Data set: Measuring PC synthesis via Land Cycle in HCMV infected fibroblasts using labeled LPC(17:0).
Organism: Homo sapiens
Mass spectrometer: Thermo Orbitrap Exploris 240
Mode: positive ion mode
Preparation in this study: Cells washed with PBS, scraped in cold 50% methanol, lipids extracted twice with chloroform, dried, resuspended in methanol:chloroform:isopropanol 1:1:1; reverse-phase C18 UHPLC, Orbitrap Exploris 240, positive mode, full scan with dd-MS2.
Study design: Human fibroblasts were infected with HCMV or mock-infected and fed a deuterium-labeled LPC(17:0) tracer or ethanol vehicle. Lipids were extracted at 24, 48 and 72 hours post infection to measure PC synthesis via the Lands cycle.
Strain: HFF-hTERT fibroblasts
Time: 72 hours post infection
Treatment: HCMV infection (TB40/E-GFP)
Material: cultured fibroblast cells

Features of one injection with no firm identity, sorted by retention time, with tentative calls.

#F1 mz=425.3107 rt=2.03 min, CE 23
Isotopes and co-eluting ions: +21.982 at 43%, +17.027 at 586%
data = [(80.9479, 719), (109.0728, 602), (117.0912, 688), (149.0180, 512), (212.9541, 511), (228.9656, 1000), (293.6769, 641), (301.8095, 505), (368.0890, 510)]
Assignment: Ion formula C21H45O8+; adduct and structure open. This scan alone may not settle the call.

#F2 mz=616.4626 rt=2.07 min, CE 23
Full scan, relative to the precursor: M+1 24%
data = [(86.9293, 129), (115.0754, 144, "C6H11O2+"), (117.0909, 1000, "C6H13O2+"), (175.1331, 704, "C9H19O3+"), (185.1905, 130, "C12H25O+"), (233.1747, 450, "C12H25O4+"), (275.2242, 113, "C18H29NO+•"), (291.2172, 151, "C15H31O5+"), (315.0404, 161), (349.2582, 137), (448.3566, 131), (481.4410, 148), (504.5608, 123)]
Assignment: Likely PPG (10), CC(O)COC(C)COC(C)COC(C)COC(C)COC(C)COC(C)COC(C)COC(C)COC(C)CO or a close isomer (C30H62O11, [M+NH4]+). Likely class: Organooxygen compounds. Confidence 0.90.
Ranked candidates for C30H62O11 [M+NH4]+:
PPG (10), CC(O)COC(C)COC(C)COC(C)COC(C)COC(C)COC(C)COC(C)COC(C)COC(C)CO, p=0.45
CC(O)COC(C)COC(C)COC(C)COC(C)COCC(C)OCC(C)OCC(C)OCC(C)OCC(C)O, p=0.10
other, p=0.45

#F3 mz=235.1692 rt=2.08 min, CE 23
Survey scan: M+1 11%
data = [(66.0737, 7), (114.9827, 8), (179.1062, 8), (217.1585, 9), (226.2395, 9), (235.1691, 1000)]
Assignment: Ion formula C15H23O2+; adduct and structure open.

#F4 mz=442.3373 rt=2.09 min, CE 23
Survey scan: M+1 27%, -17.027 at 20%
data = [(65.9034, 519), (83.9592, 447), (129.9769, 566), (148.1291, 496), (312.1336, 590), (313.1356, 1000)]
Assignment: Ion formula probably C21H48NO8+. This scan alone may not settle the call.

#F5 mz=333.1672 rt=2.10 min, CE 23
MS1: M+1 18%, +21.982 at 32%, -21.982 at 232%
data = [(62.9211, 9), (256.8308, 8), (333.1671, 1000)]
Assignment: Ion formula probably C17H26NaO5+. This scan alone may not settle the call.

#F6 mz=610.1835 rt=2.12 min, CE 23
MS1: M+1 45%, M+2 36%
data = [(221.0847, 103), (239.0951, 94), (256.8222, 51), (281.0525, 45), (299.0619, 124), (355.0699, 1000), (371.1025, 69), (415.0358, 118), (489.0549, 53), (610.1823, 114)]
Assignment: Reads as siloxane background ion. Confidence 0.95.

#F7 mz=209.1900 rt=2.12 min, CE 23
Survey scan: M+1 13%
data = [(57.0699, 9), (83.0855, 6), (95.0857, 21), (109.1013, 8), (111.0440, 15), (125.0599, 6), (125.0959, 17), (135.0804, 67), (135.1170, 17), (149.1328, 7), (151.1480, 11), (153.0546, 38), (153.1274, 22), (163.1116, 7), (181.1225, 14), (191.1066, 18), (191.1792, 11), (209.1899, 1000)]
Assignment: Ion formula C14H25O+; adduct and structure open.

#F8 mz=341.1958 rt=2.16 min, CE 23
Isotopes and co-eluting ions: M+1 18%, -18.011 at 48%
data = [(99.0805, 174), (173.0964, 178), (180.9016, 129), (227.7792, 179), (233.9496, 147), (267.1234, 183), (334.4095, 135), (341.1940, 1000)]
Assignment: Ion formula probably C18H29O6+. Another ion of the same compound would help confirm this.

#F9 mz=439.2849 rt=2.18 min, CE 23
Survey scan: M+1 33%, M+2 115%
data = [(310.1331, 1000, "C21H16N3+"), (311.1299, 206, "C20H15N4+"), (439.2843, 142, "precursor")]
Assignment: Ion formula probably C29H35N4+. Confidence 0.52.
Ranked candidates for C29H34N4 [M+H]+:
CCCNCCCCCC1=CC=CC=c2ccc(-c3cn[nH]c3-c3cccc(C)n3)cc2=C1, p=0.15
5-nonyl-21,22,23,24-tetrahydroporphyrin, CCCCCCCCCC1=c2ccc([nH]2)=Cc2ccc([nH]2)C=c2ccc([nH]2)=Cc2ccc1[nH]2, p=0.03
other, p=0.82

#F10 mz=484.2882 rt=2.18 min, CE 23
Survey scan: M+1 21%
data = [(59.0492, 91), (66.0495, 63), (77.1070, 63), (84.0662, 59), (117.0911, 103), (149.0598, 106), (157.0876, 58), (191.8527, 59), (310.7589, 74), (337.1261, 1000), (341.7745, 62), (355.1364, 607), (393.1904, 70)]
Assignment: No confident match or formula.

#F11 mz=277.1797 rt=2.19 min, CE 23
data = [(149.0233, 20, "C8H5O3+"), (204.1314, 22), (228.9720, 23), (235.1690, 55, "C15H23O2+ (C2H2O lost)"), (277.1791, 1000, "precursor")]
Assignment: Ion formula probably C17H25O3+. Confidence 0.85. The spectrum may be mixed.

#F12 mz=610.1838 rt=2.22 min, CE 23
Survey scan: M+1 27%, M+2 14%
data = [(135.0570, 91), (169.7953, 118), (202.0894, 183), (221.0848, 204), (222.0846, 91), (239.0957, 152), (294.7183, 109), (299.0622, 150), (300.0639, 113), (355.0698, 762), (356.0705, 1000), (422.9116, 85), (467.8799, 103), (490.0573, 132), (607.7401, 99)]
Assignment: Reads as siloxane background ion. Confidence 0.95.

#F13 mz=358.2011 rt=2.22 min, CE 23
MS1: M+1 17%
data = [(70.0645, 619, "C4H8N+"), (164.8976, 568), (358.2044, 1000, "precursor")]
Assignment: Ion formula probably C21H28NO4+. This scan alone may not settle the call. Confidence 0.83.
Ranked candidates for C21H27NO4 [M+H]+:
Nalbuphine, Oc1ccc2c3c1OC1C(O)CCC4(O)C(C2)N(CC2CCC2)CCC314, p=0.13
other, p=0.87

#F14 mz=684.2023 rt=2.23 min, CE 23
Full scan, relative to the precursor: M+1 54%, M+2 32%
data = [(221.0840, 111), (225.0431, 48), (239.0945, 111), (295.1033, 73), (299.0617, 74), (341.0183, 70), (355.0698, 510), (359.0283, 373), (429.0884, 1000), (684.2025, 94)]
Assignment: Reads as siloxane background ion. Confidence 0.95.

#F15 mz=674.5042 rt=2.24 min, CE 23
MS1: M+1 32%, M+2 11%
data = [(102.1065, 87), (115.0753, 125, "C6H11O2+"), (117.0909, 1000, "C6H13O2+"), (174.0615, 92), (175.1327, 551, "C9H19O3+"), (222.9938, 94, "C2H7O12+"), (233.1752, 243, "C12H25O4+"), (291.2172, 77, "C15H31O5+"), (356.2267, 84, "C15H34NO8+"), (426.7188, 82), (443.0925, 78), (540.8268, 84), (664.8454, 83), (674.5099, 103, "precursor")]
Assignment: [M+NH4]+ of C33H68O12; best candidate, uncertain: PPG (11), CC(O)COC(C)COC(C)COC(C)COC(C)COC(C)COC(C)COC(C)COC(C)COC(C)COC(C)CO. Likely class: Organooxygen compounds. Confidence 0.68.
Ranked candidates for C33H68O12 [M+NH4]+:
PPG (11), CC(O)COC(C)COC(C)COC(C)COC(C)COC(C)COC(C)COC(C)COC(C)COC(C)COC(C)CO, p=0.68
other, p=0.32

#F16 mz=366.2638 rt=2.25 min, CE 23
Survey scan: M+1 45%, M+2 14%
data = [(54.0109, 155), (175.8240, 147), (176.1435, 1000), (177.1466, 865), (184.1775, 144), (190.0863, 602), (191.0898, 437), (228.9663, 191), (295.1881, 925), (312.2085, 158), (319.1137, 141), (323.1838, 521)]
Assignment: Ion formula probably C21H36NO4+.

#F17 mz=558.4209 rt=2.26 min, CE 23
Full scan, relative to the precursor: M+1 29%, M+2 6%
data = [(59.0491, 703, "C3H7O+"), (81.1080, 64), (115.0753, 96, "C6H11O2+"), (117.0910, 1000, "C6H13O2+"), (153.9213, 62), (172.2216, 77), (175.1327, 646, "C9H19O3+"), (202.0894, 139), (228.9645, 114), (233.1750, 283, "C12H25O4+"), (344.1257, 62), (512.9492, 399), (541.3929, 143, "C27H57O10+ (NH3 lost)")]
Assignment: Likely PPG (9), CC(O)COC(C)COC(C)COC(C)COC(C)COC(C)COC(C)COC(C)COC(C)CO (C27H56O10, [M+NH4]+). Likely class: Organooxygen compounds. Confidence 0.85.
Ranked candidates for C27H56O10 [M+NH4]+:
PPG (9), CC(O)COC(C)COC(C)COC(C)COC(C)COC(C)COC(C)COC(C)COC(C)CO, p=0.85
other, p=0.15

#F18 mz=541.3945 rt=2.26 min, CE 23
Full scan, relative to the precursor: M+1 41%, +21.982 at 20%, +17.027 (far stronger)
data = [(59.0491, 1000, "C3H7O+"), (111.0426, 110), (111.8447, 97), (115.0756, 99, "C6H11O2+"), (117.0909, 671, "C6H13O2+"), (139.0142, 106), (164.9319, 91), (175.1331, 255, "C9H19O3+"), (202.0895, 180), (228.9625, 108)]
Assignment: Likely PPG (9), CC(O)COC(C)COC(C)COC(C)COC(C)COC(C)COC(C)COC(C)COC(C)CO (C27H56O10, [M+H]+). Likely class: Organooxygen compounds. Confidence 0.89.
Ranked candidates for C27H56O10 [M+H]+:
PPG (9), CC(O)COC(C)COC(C)COC(C)COC(C)COC(C)COC(C)COC(C)COC(C)CO, p=0.89
other, p=0.11

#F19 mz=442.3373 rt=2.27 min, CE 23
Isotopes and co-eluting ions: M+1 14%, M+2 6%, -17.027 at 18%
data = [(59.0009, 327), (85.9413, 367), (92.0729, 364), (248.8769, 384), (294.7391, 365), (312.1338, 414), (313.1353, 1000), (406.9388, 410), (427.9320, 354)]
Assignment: Ion formula probably C21H48NO8+. Another ion of the same compound would help confirm this.

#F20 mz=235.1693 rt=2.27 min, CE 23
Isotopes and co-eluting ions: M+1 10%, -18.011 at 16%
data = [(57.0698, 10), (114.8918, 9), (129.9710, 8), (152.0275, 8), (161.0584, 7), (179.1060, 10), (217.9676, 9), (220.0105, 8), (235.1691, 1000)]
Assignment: [M+H]+ of C15H22O2; best candidate, uncertain: 3,5-Ditert-butyl-4-hydroxybenzaldehyde, CC(C)(C)c1cc(C=O)cc(C(C)(C)C)c1O.

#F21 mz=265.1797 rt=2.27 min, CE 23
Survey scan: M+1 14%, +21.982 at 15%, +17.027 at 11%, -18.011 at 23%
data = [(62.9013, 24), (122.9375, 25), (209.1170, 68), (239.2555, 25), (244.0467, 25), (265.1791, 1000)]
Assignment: Ion formula probably C16H25O3+.

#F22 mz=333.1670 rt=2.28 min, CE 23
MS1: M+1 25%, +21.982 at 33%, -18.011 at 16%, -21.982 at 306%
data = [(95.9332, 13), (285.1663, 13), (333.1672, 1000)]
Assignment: Ion formula probably C17H26NaO5+. This scan alone may not settle the call.

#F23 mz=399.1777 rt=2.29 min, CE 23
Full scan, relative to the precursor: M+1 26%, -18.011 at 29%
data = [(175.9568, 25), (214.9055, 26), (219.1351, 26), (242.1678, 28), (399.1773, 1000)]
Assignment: Ion formula probably C21H28NaO6+.

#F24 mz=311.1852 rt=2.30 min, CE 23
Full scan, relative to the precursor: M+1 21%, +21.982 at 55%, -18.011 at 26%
data = [(107.0491, 1000, "C7H7O+"), (149.0596, 180, "C9H9O2+")]
Assignment: Ion formula probably C17H27O5+. Another ion of the same compound would help confirm this. Confidence 0.77.

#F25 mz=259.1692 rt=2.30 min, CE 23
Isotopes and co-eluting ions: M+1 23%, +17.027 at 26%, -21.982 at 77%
data = [(169.9911, 16), (175.1483, 18, "C13H19+ (C4H4O2 lost)"), (203.1066, 27, "C13H15O2+ (C4H8 lost)"), (206.9981, 18), (259.1692, 1000, "precursor")]
Assignment: Ion formula probably C17H23O2+. Confidence 0.88.
